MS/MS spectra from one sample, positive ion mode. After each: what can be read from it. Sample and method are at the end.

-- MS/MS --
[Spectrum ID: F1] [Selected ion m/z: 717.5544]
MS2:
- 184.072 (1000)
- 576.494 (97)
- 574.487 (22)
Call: No confident match or formula. RT = 10.6 min Energy setting: 27.

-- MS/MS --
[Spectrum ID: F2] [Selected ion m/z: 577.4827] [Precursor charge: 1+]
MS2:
- 277.214 (1000) C18H29O2+
- 125.095 (550) C8H13O+
- 189.111 (491) C9H17O4+
- 161.131 (489) C12H17+
- 99.080 (381) C6H11O+
- 151.111 (379) C10H15O+
- 97.101 (341) C7H13+
- 95.085 (335) C7H11+
- 179.142 (280) C12H19O+
- 295.225 (247) C18H31O3+
Call: Tentative composition C36H65O5+. RT = 10.6 min Energy setting: 27.

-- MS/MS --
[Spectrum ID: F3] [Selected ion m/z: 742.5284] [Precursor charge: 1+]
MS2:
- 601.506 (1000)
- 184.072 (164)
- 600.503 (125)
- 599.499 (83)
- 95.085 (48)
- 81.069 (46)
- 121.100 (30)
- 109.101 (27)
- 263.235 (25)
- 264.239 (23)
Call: Tentative composition C41H75NO8P+. What was isolated is the M+2 isotope of that ion. RT = 10.6 min Energy setting: 27.

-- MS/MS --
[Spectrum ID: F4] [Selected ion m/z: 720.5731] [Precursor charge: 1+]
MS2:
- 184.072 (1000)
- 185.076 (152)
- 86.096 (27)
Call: Likely the lipid SM 34:1;O3 (C39H79N2O7P, [M+H]+). What was isolated is the M+1 isotope of that ion. RT = 10.6 min Energy setting: 27.

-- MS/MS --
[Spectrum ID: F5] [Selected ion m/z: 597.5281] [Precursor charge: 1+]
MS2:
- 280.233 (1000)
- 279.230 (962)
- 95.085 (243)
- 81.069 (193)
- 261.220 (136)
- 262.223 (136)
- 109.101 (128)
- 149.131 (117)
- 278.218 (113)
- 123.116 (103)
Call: Likely formula C36H66O5 ([M+NH4]+, ion C36H70NO5+). What was isolated is the M+1 isotope of that ion. RT = 10.6 min Energy setting: 27.

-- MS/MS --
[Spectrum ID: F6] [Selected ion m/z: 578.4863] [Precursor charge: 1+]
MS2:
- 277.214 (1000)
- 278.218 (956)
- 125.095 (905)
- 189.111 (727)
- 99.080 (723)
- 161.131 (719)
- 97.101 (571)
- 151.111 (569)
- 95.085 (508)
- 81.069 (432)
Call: Small ions: 161.131 C12H17+, 97.101 C7H13+, 95.085 C7H11+, 81.069 C6H9+. RT = 10.6 min Energy setting: 27.

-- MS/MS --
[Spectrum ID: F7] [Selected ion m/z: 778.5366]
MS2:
- 595.466 (1000)
- 146.981 (624) C2H5NaO4P+
- 719.457 (321) C39H69NaO8P+
- 573.484 (237)
- 778.530 (190) C42H78NNaO8P+ precursor
- 86.096 (155) C5H12N+
- 589.515 (56)
- 184.072 (49)
- 463.218 (28)
Call: Tentative composition C42H78NNaO8P+. Class: Glycerophospholipids. RT = 10.6 min Energy setting: 27.

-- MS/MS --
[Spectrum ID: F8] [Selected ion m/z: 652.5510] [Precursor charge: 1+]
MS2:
- 337.271 (1000) C21H37O3+
- 339.287 (723) C21H39O3+
- 617.510 (521) C39H69O5+
- 353.266 (228) C21H37O4+
- 355.282 (200) C21H39O4+
- 95.085 (120) C7H11+
- 279.230 (102) C18H31O2+
- 263.235 (102) C18H31O+
- 245.224 (100) C18H29+
- 109.101 (94) C8H13+
Call: Tentative composition C39H74NO6+. RT = 10.6 min Energy setting: 27.

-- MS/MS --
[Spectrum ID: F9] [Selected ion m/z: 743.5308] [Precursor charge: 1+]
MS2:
- 602.509 (1000) C36H69NNaO4+
- 184.072 (682)
- 600.503 (237)
- 601.506 (178)
- 185.076 (63)
- 81.069 (62) C6H9+
- 95.085 (53) C7H11+
- 109.101 (40)
- 121.100 (36)
- 96.088 (29)
Call: Tentative composition C38H77N2NaO8P+. Another ion of the same compound would help confirm this. RT = 10.6 min Energy setting: 27.

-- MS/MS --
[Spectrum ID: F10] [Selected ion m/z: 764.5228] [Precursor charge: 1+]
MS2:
- 575.500 (1000) C37H67O4+
- 623.495 (571)
- 540.472 (457) C36H62NO2+
- 146.981 (323)
- 664.463 (288) C38H67NO6P+
- 621.480 (281)
- 339.287 (262) C21H39O3+
- 164.007 (182)
- 86.096 (157) C5H12N+
- 541.476 (149)
Call: A weak lead: PE 38:6, C43H74NO8P, [M+H]+. RT = 10.6 min Energy setting: 27.

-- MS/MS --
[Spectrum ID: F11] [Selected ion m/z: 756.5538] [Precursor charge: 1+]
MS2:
- 184.072 (1000) C5H15NO4P+
- 86.096 (29)
Call: Likely formula C42H78NO8P ([M+H]+, ion C42H79NO8P+). RT = 10.6 min Energy setting: 27.

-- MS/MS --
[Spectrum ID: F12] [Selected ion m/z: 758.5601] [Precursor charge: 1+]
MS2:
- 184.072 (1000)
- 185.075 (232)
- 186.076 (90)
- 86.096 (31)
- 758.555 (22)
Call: Likely the lipid PC 34:3 (C42H78NO8P, [M+H]+). What was isolated is the M+2 isotope of that ion. RT = 10.6 min Energy setting: 27.

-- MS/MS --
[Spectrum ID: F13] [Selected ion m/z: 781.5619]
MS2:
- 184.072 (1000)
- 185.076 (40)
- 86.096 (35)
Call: A weak lead: PC 36:5, C44H78NO8P, [M+H]+. What was isolated is the M+1 isotope of that ion. RT = 10.6 min Energy setting: 27.

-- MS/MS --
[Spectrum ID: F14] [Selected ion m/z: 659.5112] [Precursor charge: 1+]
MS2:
- 206.189 (1000) C14H24N+
- 500.479 (660) C34H62NO+
- 659.514 (65) C36H72N2O6P+ precursor
- 518.490 (65) C34H64NO2+
- 234.220 (48) C16H28N+
- 336.324 (46) C22H42NO+
- 189.162 (37)
Call: Likely the lipid PE-Cer 34:2;O2 (C36H71N2O6P, [M+H]+). RT = 10.6 min Energy setting: 27.

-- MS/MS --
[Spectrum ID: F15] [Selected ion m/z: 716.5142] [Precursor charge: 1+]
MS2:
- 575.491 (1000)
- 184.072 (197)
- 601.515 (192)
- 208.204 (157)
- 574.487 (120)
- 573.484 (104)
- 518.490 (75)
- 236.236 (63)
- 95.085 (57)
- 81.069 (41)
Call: Ion formula C39H73NO8P+; adduct and structure open. Class: Glycerophospholipids. What was isolated is the M+2 isotope of that ion. RT = 10.6 min Energy setting: 27.

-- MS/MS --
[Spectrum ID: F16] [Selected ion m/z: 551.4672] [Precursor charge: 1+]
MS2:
- 277.214 (1000) C18H29O2+
- 125.095 (791) C8H13O+
- 189.111 (643) C9H17O4+
- 161.131 (424) C12H17+
- 97.101 (401) C7H13+
- 171.100 (324) C9H15O3+
- 99.080 (316) C6H11O+
- 95.085 (307) C7H11+
- 151.111 (305) C10H15O+
- 179.142 (240) C12H19O+
Call: Tentative composition C34H63O5+. RT = 10.6 min Energy setting: 27.

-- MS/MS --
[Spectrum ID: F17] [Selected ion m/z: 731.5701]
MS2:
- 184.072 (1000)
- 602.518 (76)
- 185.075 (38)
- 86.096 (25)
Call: Formula candidates: C40H80N2O7P+, score 0.28. RT = 10.6 min Energy setting: 27.

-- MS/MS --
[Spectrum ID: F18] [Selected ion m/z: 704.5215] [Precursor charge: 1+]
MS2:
- 184.072 (1000) C5H15NO4P+
- 575.499 (480) C37H67O4+
- 185.076 (260)
- 186.076 (228)
- 563.490 (79)
- 187.080 (32)
- 86.096 (28)
- 95.085 (28)
Call: Likely formula C38H74NO8P ([M+H]+, ion C38H75NO8P+). A better scan would help confirm this. The spectrum may be mixed. RT = 10.7 min Energy setting: 27.

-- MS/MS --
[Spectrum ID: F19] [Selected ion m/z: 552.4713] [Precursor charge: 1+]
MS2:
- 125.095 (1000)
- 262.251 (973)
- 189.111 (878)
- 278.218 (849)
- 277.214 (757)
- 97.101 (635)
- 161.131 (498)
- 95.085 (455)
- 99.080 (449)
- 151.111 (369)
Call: Tentative composition C34H63O5+. What was isolated is the M+1 isotope of that ion. RT = 10.7 min Energy setting: 27.

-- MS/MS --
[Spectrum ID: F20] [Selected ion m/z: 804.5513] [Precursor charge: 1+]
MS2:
- 621.481 (1000)
- 146.981 (532) C2H5NaO4P+
- 745.473 (271) C41H71NaO8P+
- 599.499 (203)
- 804.546 (156) C44H80NNaO8P+ precursor
- 86.096 (134) C5H12N+
- 465.234 (42)
Call: Likely formula C44H80NO8P ([M+Na]+, ion C44H80NNaO8P+). A better scan would help confirm this. RT = 10.7 min Energy setting: 27.

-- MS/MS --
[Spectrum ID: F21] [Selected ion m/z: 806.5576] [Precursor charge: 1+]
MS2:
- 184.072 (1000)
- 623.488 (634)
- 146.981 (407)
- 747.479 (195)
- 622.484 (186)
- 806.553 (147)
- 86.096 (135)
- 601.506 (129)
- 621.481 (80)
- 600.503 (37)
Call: Losses from the precursor: C3H9N to 747.479. Small ions: 86.096 C5H12N+. RT = 10.7 min Energy setting: 27.

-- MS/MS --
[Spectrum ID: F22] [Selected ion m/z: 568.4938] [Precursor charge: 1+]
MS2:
- 277.214 (1000) C18H29O2+
- 189.111 (715) C9H17O4+
- 125.095 (575) C8H13O+
- 171.100 (351) C9H15O3+
- 97.101 (288) C7H13+
- 295.225 (219) C18H31O3+
- 161.131 (174) C12H17+
- 151.111 (130) C10H15O+
- 107.085 (122) C8H11+
- 179.142 (120) C12H19O+
Call: Tentative composition C34H66NO5+. RT = 10.7 min Energy setting: 27.

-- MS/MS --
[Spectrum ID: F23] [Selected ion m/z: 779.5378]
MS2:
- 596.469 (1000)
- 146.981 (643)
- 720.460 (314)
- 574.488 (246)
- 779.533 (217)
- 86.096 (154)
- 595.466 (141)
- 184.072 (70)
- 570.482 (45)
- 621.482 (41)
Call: Losses from the precursor: C3H9N to 720.460. Small ions: 86.096 C5H12N+. RT = 10.7 min Energy setting: 27.

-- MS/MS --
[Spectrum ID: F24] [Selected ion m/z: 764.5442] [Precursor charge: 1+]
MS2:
- 575.499 (1000) C37H67O4+
- 540.472 (516)
- 621.481 (402) C34H70O7P+
- 623.494 (358) C34H72O7P+
- 146.981 (356)
- 664.463 (337) C38H67NO6P+
- 339.287 (220) C21H39O3+
- 541.475 (179)
- 164.007 (161)
- 86.096 (136)
Call: Tentative composition C40H79NO10P+. The spectrum may be mixed. RT = 10.7 min Energy setting: 27.

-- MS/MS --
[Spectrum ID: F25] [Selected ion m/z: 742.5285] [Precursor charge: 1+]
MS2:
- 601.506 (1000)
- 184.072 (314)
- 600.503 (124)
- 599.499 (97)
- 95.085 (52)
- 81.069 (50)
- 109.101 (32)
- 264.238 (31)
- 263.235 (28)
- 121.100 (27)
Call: Tentative composition C41H75NO8P+. Class: Glycerophospholipids. What was isolated is the M+2 isotope of that ion. RT = 10.7 min Energy setting: 27.

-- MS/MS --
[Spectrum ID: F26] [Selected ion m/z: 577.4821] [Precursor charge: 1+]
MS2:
- 277.214 (1000) C18H29O2+
- 125.095 (712) C8H13O+
- 189.111 (601) C9H17O4+
- 97.101 (562) C7H13+
- 95.085 (541) C7H11+
- 161.131 (389) C12H17+
- 151.111 (358) C10H15O+
- 81.069 (345) C6H9+
- 577.474 (331) C36H65O5+ precursor
- 99.080 (305) C6H11O+
Call: Tentative composition C36H65O5+. RT = 10.7 min Energy setting: 27.

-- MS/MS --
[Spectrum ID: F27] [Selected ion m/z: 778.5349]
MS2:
- 595.465 (1000)
- 146.981 (582) C2H5NaO4P+
- 719.457 (305) C39H69NaO8P+
- 573.483 (235)
- 778.530 (183) C42H78NNaO8P+ precursor
- 86.096 (139) C5H12N+
- 184.072 (86)
- 589.516 (43)
- 463.218 (26)
Call: Tentative composition C42H78NNaO8P+. RT = 10.7 min Energy setting: 27.

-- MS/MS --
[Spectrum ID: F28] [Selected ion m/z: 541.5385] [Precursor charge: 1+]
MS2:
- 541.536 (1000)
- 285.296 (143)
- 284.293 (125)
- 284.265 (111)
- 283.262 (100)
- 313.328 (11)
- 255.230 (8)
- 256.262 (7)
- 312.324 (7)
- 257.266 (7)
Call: Tentative composition C34H70NO3+. What was isolated is the M+1 isotope of that ion. RT = 10.7 min Energy setting: 27.

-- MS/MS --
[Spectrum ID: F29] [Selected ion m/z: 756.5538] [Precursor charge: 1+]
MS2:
- 184.072 (1000) C5H15NO4P+
- 86.096 (28)
Call: Likely formula C42H78NO8P ([M+H]+, ion C42H79NO8P+). RT = 10.7 min Energy setting: 27.

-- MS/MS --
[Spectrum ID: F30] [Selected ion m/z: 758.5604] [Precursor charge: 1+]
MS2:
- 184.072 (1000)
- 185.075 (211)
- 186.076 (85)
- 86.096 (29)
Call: Tentative composition C42H79NO8P+. What was isolated is the M+2 isotope of that ion. RT = 10.7 min Energy setting: 27.

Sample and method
Sample origin: Helicoverpa armigera
Acquired on: Thermo Fusion Tribrid Orbitrap
This injection: medium: artificial diet; material: whole larvae; method: positive mode; time: late response (48 h); treatment: artificial diet (control); chromatography: Reversed phase; ACQUITY UPLC HSS T3 (100 x 2.1mm,1.8um)
Dataset: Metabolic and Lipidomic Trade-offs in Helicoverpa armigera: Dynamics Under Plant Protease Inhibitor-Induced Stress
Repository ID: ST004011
